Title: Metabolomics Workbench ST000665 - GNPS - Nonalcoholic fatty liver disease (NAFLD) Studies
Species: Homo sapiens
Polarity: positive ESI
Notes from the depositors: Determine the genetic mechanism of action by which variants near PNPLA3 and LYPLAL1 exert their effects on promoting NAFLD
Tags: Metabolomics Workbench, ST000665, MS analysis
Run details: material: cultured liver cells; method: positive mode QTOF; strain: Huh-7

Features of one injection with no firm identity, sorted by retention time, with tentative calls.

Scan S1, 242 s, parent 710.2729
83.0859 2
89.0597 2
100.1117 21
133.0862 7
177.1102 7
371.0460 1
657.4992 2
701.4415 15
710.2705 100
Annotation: Small ions: 100.1117 C6H14N+, 89.0597 C4H9O2+, 83.0859 C6H11+. Formula: undetermined. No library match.

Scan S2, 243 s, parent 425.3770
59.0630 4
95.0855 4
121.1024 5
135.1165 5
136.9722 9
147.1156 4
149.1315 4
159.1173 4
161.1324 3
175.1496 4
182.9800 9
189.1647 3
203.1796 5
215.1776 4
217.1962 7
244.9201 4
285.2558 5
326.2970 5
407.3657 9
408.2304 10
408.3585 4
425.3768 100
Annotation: Composition C30H49O+; not identified further. Another ion of the same compound would help confirm this.

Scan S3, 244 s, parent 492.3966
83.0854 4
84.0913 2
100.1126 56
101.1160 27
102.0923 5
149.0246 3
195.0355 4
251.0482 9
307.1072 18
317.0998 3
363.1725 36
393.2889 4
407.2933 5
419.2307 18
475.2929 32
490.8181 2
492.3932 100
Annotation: Small ions: 102.0923 C5H12NO+, 100.1126 C6H14N+, 83.0854 C6H11+. Formula: undetermined. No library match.

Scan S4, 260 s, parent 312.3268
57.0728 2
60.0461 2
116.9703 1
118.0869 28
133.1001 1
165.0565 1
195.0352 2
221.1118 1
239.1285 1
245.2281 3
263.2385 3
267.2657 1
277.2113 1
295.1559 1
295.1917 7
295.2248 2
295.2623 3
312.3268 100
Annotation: Ion formula probably C20H42NO+. This spectrum alone may not be enough to confirm it.

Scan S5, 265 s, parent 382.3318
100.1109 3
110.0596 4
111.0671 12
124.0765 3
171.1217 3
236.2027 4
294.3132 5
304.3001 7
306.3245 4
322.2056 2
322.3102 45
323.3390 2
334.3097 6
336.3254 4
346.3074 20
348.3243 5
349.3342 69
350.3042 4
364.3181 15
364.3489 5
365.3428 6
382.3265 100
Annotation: Ranked ion formulas (unconfirmed): C23H44NO3+ 0.92. If right, neutral C23H43NO3, [M+H]+. If C23H44NO3+: fragment formulas: 350.3042 C22H40NO2+, 336.3254 C22H42NO+, 334.3097 C22H40NO+, 322.3102 C21H40NO+, 304.3001 C21H38N+, 124.0765 C7H10NO+, 110.0596 C6H8NO+. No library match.

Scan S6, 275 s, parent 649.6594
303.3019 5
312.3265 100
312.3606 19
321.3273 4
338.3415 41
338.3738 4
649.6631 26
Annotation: Ion formula probably C42H85N2O2+.
Peak assignments: 303.3019 = C17H39N2O2+ | 312.3265 = C20H42NO+ | 321.3273 = C21H41N2+ | 338.3415 = C22H44NO+ | 649.6631 = precursor

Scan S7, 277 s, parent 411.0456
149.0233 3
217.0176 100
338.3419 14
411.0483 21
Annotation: Ranked ion formulas (unconfirmed): C16H15N2O9S+ 0.10. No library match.

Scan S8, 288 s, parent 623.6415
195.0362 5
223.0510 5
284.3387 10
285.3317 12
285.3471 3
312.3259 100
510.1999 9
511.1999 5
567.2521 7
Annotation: Ion formula probably C40H83N2O2+.
Peak assignments: 312.3259 = C20H42NO+

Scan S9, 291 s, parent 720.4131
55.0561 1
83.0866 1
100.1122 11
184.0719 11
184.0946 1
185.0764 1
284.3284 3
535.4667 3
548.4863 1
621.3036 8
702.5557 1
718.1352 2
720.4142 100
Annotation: Small ions: 100.1122 C6H14N+, 83.0866 C6H11+. Formula: undetermined. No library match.

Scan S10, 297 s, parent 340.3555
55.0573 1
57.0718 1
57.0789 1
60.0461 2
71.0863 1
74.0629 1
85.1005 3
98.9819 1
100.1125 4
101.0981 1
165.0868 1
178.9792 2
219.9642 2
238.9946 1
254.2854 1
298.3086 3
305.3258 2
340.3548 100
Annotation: Mass differences fit C3H6 to 298.3086. Small ions: 100.1125 C6H14N+, 85.1005 C6H13+, 71.0863 C5H11+. Formula: undetermined. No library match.

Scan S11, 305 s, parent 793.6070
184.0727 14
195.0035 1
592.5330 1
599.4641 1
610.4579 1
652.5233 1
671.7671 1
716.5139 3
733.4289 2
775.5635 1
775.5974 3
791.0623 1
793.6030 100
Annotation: Ion formula probably C42H86N2O9P+.
Peak assignments: 184.0727 = C5H15NO4P+ | 775.5974 = C42H84N2O8P+ loss of H2O | 793.6030 = precursor

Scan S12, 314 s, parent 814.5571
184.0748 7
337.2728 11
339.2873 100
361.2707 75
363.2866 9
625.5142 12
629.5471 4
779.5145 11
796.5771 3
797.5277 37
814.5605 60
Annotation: Ion formula probably C44H81NO10P+. This scan alone may not settle the call.

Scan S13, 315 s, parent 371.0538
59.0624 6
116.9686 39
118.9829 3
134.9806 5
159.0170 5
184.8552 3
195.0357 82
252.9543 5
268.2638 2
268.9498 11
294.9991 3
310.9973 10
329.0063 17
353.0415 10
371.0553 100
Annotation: Reads as metal adduct ion.

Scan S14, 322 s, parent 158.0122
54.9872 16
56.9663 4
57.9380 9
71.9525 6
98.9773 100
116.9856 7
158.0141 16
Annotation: Reads as inorganic or metal-containing ion.

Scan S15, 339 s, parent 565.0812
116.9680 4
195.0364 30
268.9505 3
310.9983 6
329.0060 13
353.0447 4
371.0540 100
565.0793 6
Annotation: Ranked ion formulas (unconfirmed): C16H27N2O16P2+ 0.28. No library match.

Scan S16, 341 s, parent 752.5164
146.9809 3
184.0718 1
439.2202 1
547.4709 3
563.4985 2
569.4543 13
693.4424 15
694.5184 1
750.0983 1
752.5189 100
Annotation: Composition C40H76NNaO8P+; not identified further.
Peak assignments: 146.9809 = C2H5NaO4P+ | 752.5189 = precursor

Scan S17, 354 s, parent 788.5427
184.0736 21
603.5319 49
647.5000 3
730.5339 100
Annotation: Composition C42H79NO10P+; not identified further.

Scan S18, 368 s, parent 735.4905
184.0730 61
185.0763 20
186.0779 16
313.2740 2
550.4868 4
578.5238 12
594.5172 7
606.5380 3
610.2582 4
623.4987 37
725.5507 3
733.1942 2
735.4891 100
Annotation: Probably PS 31:2, C37H68NO10P, as [M+NH4]+.
Peak assignments: 184.0730 = C5H15NO4P+ | 735.4891 = precursor

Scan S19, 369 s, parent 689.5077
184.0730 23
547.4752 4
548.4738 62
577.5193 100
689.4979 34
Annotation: [M+H]+ of C38H73O8P; probably CCCCCCCCC=CCCCCCCCC(=O)OC(COC(=O)CCCCCCCCCCCCCCC)COP(=O)(O)OC or a near isomer.
Peak assignments: 184.0730 = C9H12O4+• | 547.4752 = C35H63O4+ | 577.5193 = C37H69O4+
Ranked candidates for C38H73O8P [M+H]+: CCCCCCCCC=CCCCCCCCC(=O)OC(COC(=O)CCCCCCCCCCCCCCC)COP(=O)(O)OC, p=0.31 | CCCCCCCCC=CCCCCCCCCCC(=O)OC(COC(=O)CCCCCCCCCCCCC)COP(=O)(O)OC, p=0.06 | CCCCCCC=CCCCCCCCCCC(=O)OC(COC(=O)CCCCCCCCCCCCCCC)COP(=O)(O)OC, p=0.05 | CCCCCCCCCC=CCCCCCCCCCC(=O)OC(COC(=O)CCCCCCCCCCCC)COP(=O)(O)OC, p=0.04 | CCCCCCCCC=CCCCCCCCCCCCC(=O)OC(COC(=O)CCCCCCCCCCC)COP(=O)(O)OC, p=0.04 | something else, p=0.50

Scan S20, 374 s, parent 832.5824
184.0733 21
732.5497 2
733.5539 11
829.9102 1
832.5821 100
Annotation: Likely formula C48H82NO8P ([M+H]+, ion C48H83NO8P+).
Peak assignments: 184.0733 = C5H15NO4P+ | 733.5539 = C44H78O6P+ loss of C4H5NO2 | 832.5821 = precursor

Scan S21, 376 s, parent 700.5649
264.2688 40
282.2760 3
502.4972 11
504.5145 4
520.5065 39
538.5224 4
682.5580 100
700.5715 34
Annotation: Ion formula probably C40H78NO8+. This scan alone may not settle the call.
Peak assignments: 264.2688 = C18H34N+ | 502.4972 = C34H64NO+ | 504.5145 = C34H66NO+ | 520.5065 = C34H66NO2+ | 538.5224 = C34H68NO3+ | 682.5580 = C40H76NO7+ loss of H2O | 700.5715 = precursor

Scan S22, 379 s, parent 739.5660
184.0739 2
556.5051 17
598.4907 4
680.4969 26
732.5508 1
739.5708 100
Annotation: Likely formula C40H81N2O6P ([M+Na]+, ion C40H81N2NaO6P+). Class: Sphingolipids.
Peak assignments: 556.5051 = C35H67NNaO2+ | 680.4969 = C37H72NNaO6P+ loss of C3H9N | 739.5708 = precursor
